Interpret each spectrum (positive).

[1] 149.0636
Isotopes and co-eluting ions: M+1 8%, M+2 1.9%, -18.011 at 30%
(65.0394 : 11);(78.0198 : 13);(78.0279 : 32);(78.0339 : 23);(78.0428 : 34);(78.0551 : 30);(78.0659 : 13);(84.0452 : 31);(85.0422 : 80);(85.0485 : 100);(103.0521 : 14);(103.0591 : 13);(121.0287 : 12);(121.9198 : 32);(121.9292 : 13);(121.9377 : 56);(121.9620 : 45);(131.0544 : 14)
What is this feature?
The ion is C5H10NO4+. What was isolated is the M+1 isotope of that ion. Eluted at 708 s.

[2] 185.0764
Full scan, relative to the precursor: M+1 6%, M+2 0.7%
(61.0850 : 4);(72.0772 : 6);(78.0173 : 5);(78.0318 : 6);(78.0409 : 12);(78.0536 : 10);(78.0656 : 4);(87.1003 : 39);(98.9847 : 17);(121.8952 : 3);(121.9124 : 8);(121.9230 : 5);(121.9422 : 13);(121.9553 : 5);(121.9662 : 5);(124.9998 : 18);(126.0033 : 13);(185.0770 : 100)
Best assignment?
The ion is C5H15NO4P+. What was isolated is the M+1 isotope of that ion. Eluted at 712 s.

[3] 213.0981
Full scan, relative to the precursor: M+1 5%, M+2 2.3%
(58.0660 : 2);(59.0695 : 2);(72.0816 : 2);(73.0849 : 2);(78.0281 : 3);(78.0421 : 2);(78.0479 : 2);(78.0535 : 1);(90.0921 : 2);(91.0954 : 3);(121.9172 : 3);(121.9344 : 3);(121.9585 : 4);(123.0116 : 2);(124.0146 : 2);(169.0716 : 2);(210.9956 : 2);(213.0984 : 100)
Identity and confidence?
The ion is C7H18NO4S+. What was isolated is the M+1 isotope of that ion. Eluted at 724 s.

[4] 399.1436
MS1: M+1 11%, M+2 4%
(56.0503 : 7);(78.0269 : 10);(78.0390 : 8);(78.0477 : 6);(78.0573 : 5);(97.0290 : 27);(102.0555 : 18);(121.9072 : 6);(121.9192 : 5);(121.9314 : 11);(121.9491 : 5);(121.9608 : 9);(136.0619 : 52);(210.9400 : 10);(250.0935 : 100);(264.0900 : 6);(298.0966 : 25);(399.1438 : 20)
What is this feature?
The ion is C15H23N6O5S+. This scan alone may not settle the call. Eluted at 735 s.

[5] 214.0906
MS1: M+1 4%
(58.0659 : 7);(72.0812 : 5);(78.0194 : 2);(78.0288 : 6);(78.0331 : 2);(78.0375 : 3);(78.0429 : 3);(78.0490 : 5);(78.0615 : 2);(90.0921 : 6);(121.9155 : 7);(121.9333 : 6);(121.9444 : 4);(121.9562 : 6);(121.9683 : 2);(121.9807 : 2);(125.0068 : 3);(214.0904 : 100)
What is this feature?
Unassigned. Eluted at 745 s.

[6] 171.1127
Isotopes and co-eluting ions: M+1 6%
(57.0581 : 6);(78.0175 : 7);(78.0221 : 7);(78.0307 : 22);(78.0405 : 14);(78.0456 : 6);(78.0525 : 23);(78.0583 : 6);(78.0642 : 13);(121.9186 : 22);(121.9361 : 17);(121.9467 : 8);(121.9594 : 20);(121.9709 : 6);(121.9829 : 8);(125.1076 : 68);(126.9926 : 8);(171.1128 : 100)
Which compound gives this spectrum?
Ion formula probably C8H15N2O2+. Eluted at 783 s.

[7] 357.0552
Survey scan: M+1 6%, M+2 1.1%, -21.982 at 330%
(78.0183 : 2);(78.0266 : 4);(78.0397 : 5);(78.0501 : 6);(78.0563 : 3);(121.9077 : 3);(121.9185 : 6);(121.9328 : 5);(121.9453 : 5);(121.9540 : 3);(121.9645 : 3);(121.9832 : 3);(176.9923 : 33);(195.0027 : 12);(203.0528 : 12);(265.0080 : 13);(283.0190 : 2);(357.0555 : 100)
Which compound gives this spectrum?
The ion is C9H19NaO11P+. This ion alone may not settle the call. Eluted at 787 s.

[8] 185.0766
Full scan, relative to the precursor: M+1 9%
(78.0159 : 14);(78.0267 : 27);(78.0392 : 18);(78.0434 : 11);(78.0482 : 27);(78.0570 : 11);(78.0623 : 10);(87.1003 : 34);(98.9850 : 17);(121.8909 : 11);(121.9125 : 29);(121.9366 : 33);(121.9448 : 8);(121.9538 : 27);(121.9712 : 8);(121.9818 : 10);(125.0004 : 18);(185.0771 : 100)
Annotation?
Ion formula probably C5H15NO4P+. What was isolated is the M+1 isotope of that ion. Eluted at 790 s.

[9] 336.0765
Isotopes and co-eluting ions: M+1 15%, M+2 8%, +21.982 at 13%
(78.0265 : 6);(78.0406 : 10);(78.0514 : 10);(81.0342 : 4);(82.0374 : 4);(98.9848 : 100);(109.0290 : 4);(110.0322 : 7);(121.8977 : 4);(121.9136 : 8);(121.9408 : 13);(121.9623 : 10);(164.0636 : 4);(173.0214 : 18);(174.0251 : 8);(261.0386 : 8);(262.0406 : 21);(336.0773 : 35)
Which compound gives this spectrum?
Ion C9H20O11P+, likely [M+H]+ of C9H19O11P; structure open. Likely class: Glycerophospholipids. What was isolated is the M+1 isotope of that ion. Eluted at 793 s.

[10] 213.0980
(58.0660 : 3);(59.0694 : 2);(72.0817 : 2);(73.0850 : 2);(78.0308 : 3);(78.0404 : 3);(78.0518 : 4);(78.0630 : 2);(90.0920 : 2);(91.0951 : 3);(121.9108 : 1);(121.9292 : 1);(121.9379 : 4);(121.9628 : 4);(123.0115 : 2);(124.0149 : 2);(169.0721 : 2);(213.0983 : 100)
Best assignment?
Ion formula probably C7H18NO4S+. What was isolated is the M+1 isotope of that ion. Eluted at 801 s.

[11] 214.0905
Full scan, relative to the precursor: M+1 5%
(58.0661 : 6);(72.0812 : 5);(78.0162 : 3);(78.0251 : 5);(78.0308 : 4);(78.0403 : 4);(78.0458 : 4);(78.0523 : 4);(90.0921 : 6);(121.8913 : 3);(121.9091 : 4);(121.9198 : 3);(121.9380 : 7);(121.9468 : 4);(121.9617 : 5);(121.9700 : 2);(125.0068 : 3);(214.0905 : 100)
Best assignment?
No confident match or formula. Eluted at 822 s.

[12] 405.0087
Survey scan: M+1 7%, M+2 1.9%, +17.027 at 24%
(69.0343 : 4) (C4H5O+);(78.0305 : 6);(78.0391 : 4);(78.0460 : 4);(78.0505 : 5);(78.0575 : 5);(97.0290 : 100) (C5H5O2+);(109.0585 : 3);(113.0348 : 4);(121.9164 : 8);(121.9341 : 5);(121.9469 : 6);(121.9563 : 4);(121.9701 : 4);(214.2709 : 3);(227.0662 : 4);(274.9705 : 3);(307.0317 : 4)
Annotation?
Likely Uridine 5'-diphosphate, O=c1ccn(C2OC(COP(=O)(O)OP(=O)(O)O)C(O)C2O)c(=O)[nH]1 or a close isomer (C9H14N2O12P2, [M+H]+). Likely class: Pyrimidine nucleotides. Eluted at 826 s.

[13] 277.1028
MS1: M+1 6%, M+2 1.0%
(56.0504 : 7) (C3H6N+);(78.0177 : 7);(78.0270 : 13);(78.0426 : 16);(78.0491 : 12);(78.0614 : 8);(84.0452 : 80) (C4H6NO+);(102.0554 : 23) (C4H8NO2+);(121.9155 : 22);(121.9344 : 22);(121.9471 : 6);(121.9495 : 7);(121.9593 : 23);(130.0502 : 51) (C5H8NO3+);(148.0605 : 100) (C5H10NO4+);(214.0704 : 12);(260.0760 : 13);(277.1026 : 21) (C10H17N2O7+ precursor)
Identity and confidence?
Tentatively .gamma.-Glutamyl-L-glutamic Acid, NC(CCC(=O)NC(CCC(=O)O)C(=O)O)C(=O)O (C10H16N2O7, [M+H]+). Likely class: Carboxylic acids and derivatives. This scan alone may not settle the call. Eluted at 855 s.
Possible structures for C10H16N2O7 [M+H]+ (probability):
- .gamma.-Glutamyl-L-glutamic Acid, NC(CCC(=O)NC(CCC(=O)O)C(=O)O)C(=O)O, p=0.54
- Glu-glu, NC(CCC(=O)O)C(=O)NC(CCC(=O)O)C(=O)O, p=0.15
- something else, p=0.31

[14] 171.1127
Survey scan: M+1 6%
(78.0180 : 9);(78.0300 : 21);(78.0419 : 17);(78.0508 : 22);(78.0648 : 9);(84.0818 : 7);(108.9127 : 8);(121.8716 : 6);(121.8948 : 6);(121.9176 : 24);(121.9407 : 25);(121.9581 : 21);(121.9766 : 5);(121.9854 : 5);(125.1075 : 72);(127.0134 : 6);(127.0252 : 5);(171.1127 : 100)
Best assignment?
Ion formula probably C8H15N2O2+. Eluted at 860 s.

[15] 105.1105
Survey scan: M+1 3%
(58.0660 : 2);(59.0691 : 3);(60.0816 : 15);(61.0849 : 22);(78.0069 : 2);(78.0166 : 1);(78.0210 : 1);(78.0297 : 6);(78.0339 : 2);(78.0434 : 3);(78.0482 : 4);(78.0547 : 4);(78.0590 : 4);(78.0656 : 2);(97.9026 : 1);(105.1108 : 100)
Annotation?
Neutral losses: C2H6O to 59.0691. Eluted at 873 s.

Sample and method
Species: Mus musculus
Acquired on: Thermo Q Exactive HF hybrid Orbitrap
Preparation in this study: Cell pellets extracted with 80% methanol plus amino acid standards, bead homogenized, dried, reconstituted in water; ZIC-pHILIC column, Q Exactive HF, polarity switching data-dependent acquisition.
Study design: Mouse pancreatic cancer cells were treated with the glutamine antagonist DON, its pro-drug DRP-104, or vehicle to study effects on cellular metabolism. The design compares treated and vehicle cells by untargeted HILIC LC-MS metabolomics.
Material: cultured cells
Treatment: vehicle (control)
This injection: vehicle: Vehicle; chromatography: HILIC; SeQuant ZIC- pHILIC (150 x 2.1mm, 5um)
Project: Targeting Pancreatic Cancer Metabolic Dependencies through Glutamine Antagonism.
